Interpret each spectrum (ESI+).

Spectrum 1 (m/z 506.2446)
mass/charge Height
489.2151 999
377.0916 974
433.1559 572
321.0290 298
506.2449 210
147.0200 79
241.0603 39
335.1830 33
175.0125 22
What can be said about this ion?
Likely formula C23H38O7P2 ([M+NH4]+, ion C23H42NO7P2+). Observed at 2.2 min.
Possible structures for C23H38O7P2 [M+NH4]+ (probability): 18% CC(C)(C)c1cc(C(C)(C)C)c(OP2OCC3(CO2)COP(=O)(O)OC3)c(C(C)(C)C)c1 (in silico); 82% none of these
Annotated peaks: 147.0200 C5H8O3P+; 321.0290 C11H15O7P2+; 377.0916 C15H23O7P2+; 433.1559 C19H31O7P2+ (C4H11N lost); 489.2151 C23H39O7P2+ (NH3 lost); 506.2449 precursor

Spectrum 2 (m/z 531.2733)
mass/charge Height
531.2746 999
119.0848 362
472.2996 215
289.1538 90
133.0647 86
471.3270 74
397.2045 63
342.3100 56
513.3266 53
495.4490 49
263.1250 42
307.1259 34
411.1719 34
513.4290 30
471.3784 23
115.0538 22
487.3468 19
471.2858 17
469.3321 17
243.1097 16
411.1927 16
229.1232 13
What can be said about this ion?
Low-mass fragments fit 119.0848 C9H11+, 115.0538 C9H7+. No confident formula. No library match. Observed at 2.2 min.

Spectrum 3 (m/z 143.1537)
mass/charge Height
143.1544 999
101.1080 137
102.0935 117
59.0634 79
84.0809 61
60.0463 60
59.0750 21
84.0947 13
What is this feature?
Likely formula C8H18N2 ([M+H]+, ion C8H19N2+). Observed at 2.2 min.

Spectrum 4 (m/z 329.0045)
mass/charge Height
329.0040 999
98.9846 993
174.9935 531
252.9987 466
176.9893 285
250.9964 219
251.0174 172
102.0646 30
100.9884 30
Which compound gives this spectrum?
No confident formula. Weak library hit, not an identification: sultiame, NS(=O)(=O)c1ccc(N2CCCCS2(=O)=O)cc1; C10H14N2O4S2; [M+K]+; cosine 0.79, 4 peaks. Observed at 2.2 min.

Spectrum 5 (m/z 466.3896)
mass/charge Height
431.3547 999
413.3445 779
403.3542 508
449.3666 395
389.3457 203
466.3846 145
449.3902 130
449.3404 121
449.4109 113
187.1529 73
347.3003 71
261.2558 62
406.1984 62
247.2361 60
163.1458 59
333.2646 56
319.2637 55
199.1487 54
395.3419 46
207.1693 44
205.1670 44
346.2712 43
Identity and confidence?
Composition C28H52NO4+; not identified further. This scan alone may not settle the call. Observed at 2.2 min.

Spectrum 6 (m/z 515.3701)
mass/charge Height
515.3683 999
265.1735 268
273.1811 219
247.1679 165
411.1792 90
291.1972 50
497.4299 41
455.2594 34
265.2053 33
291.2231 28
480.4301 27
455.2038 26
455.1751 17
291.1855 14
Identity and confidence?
Ion formula probably C30H52NaO5+. This scan alone may not settle the call. Observed at 2.2 min.

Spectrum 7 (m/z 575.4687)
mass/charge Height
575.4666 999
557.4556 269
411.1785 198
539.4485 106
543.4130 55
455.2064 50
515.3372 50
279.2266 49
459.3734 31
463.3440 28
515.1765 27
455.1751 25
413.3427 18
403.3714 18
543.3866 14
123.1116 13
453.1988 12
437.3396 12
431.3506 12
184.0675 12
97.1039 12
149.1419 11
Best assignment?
Ion formula probably C36H63O5+. Observed at 2.3 min.

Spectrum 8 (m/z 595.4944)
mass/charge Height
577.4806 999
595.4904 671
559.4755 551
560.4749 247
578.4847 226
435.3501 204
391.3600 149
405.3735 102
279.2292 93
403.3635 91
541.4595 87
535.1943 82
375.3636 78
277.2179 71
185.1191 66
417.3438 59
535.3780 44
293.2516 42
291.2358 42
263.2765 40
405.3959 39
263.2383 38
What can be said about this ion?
Ion formula probably C36H67O6+. This scan alone may not settle the call. Observed at 2.3 min.

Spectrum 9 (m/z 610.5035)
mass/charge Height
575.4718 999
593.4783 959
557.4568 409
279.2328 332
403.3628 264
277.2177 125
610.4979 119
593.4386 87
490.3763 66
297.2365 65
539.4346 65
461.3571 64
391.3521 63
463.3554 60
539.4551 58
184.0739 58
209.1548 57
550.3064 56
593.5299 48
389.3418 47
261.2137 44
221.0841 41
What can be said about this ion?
Ion formula probably C36H68NO6+. This ion alone may not settle the call. Observed at 2.3 min.
Annotated peaks: 279.2328 C18H31O2+; 389.3418 C26H45O2+; 557.4568 C36H61O4+ (2 H2O + NH3 lost); 593.4783 C36H65O6+ (NH3 lost); 610.4979 precursor

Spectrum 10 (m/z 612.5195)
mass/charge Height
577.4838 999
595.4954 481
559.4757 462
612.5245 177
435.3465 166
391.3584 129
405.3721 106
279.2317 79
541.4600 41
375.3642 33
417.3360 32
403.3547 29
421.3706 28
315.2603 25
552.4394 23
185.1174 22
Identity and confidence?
Likely formula C36H66O6 ([M+NH4]+, ion C36H70NO6+). Observed at 2.3 min.
Annotated peaks: 279.2317 C18H31O2+; 391.3584 C26H47O2+; 405.3721 C27H49O2+; 541.4600 C36H61O3+ (H9NO3 lost); 577.4838 C36H65O5+ (H2O + NH3 lost); 595.4954 C36H67O6+ (NH3 lost); 612.5245 precursor

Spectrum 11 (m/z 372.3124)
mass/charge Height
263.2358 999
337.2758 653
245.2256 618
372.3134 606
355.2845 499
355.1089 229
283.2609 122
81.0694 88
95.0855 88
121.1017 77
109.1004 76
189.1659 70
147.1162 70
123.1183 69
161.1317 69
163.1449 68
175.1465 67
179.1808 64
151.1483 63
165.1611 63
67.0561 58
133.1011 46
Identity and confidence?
Losses from the precursor: NH3 to 355.2845. Low-mass fragments fit 161.1317 C12H17+, 151.1483 C11H19+, 147.1162 C11H15+, 121.1017 C9H13+, 109.1004 C8H13+, 95.0855 C7H11+, 81.0694 C6H9+. No confident formula. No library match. Observed at 2.3 min.

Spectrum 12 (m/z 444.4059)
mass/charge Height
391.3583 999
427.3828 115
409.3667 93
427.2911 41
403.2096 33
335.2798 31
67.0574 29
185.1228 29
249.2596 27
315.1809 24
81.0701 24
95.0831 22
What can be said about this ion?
Likely formula C26H50O4 ([M+NH4]+, ion C26H54NO4+). Class: Fatty Acyls. This scan alone may not settle the call. Observed at 2.3 min.
Annotated peaks: 391.3583 C26H47O2+ (2 H2O + NH3 lost); 409.3667 C26H49O3+ (H2O + NH3 lost)

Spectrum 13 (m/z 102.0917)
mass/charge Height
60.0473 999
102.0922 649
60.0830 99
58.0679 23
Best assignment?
Ion formula probably C5H12NO+. Much of the strong signal is not assigned to this ion. Observed at 2.3 min.

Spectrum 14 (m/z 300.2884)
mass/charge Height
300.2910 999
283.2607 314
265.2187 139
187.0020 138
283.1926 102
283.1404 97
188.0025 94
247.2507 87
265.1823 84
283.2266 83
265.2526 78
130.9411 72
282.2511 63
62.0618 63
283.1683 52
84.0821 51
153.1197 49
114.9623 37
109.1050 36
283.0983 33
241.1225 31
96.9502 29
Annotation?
Ion formula probably C18H38NO2+. This scan alone may not settle the call. Observed at 2.3 min.

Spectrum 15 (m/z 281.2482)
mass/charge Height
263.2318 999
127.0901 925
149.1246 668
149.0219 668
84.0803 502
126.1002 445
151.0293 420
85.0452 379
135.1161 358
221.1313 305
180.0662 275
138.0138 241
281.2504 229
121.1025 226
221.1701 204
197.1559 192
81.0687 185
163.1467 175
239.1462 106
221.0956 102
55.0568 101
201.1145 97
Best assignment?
Low-mass fragments fit 135.1161 C10H15+. No confident formula. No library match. Observed at 2.4 min.

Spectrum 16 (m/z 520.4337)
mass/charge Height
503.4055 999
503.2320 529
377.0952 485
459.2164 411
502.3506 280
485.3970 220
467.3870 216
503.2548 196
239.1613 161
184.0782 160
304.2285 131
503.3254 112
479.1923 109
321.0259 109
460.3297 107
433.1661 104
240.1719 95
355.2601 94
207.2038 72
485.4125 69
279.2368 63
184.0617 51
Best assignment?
Losses from the precursor: NH3 to 503.4055, H2O + NH3 to 485.3970. No confident formula. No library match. Observed at 2.5 min.

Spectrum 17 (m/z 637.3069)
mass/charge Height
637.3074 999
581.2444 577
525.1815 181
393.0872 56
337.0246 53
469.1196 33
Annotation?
Ion formula probably C33H51O8P2+. This ion alone may not settle the call. Observed at 2.5 min.
Annotated peaks: 393.0872 C15H23O8P2+; 469.1196 C21H27O8P2+; 525.1815 C25H35O8P2+; 581.2444 C29H43O8P2+ (C4H8 lost); 637.3074 precursor

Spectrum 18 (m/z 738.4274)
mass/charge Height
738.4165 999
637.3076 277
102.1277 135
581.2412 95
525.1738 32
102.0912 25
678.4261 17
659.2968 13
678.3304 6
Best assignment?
Ranked ion formulas (unconfirmed): C35H64NO15+ (82% of fragment height). If C35H64NO15+: main product ions: 637.3076 C29H49O15+, 581.2412 C25H41O15+. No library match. Observed at 2.7 min.

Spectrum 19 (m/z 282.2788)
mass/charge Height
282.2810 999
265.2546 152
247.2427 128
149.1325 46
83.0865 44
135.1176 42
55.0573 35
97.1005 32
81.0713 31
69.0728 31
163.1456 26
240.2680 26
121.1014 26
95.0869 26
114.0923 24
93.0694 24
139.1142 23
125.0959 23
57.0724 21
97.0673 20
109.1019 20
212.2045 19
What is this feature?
Losses from the precursor: C2H2O to 240.2680. Low-mass fragments fit 109.1019 C8H13+, 97.1005 C7H13+. No confident formula. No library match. Observed at 2.7 min.

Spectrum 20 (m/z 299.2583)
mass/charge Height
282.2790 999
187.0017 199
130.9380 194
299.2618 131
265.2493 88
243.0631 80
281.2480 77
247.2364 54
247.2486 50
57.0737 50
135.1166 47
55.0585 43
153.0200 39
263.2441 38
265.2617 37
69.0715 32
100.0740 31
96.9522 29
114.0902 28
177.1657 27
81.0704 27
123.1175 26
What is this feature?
Composition C18H35O3+; not identified further. This scan alone may not settle the call. Much of the strong signal is not assigned to this ion. Observed at 2.7 min.

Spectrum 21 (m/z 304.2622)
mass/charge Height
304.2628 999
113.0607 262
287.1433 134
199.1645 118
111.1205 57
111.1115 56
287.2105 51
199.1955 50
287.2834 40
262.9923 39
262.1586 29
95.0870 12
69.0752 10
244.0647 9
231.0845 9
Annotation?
Composition C18H35NNaO+; not identified further. This ion alone may not settle the call. Observed at 2.7 min.

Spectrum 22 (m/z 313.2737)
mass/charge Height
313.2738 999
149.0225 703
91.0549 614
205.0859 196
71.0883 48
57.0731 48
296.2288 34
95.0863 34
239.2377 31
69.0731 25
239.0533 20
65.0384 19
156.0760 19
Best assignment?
Composition C19H37O3+; not identified further. Possibly formed in the source. Observed at 2.7 min.

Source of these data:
Study organism: Homo sapiens
Project: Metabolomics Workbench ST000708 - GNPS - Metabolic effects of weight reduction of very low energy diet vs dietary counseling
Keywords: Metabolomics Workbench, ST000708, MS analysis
